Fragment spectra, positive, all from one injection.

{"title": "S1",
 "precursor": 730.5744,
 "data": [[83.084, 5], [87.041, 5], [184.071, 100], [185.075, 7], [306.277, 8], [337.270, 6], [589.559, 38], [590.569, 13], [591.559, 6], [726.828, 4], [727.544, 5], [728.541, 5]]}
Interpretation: The ion is C41H81NO7P+. RT 571 s.

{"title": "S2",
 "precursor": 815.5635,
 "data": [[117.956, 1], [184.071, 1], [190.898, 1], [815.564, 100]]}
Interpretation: Ion formula probably C44H81NO10P+. The selected precursor is its M+1 isotope peak. RT 590 s.

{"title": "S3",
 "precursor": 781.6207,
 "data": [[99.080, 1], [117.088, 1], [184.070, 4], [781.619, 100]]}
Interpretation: Ion formula probably C45H86N2O6P+. RT 624 s.

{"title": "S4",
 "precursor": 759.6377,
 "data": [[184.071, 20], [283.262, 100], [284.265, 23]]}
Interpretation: Tentative formulas, best first: C43H88N2O6P+ (100% of fragment height). RT 629 s.

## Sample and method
Source: Homo sapiens
MS platform: maXis
Study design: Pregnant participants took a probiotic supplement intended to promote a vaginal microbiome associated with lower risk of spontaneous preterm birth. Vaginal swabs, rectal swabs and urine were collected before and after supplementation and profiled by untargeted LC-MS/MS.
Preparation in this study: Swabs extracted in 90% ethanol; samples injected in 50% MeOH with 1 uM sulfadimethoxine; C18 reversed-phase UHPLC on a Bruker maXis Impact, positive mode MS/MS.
Clinical group: pregnant
Material: vaginal swab
Treatment: before probiotic supplement
Method: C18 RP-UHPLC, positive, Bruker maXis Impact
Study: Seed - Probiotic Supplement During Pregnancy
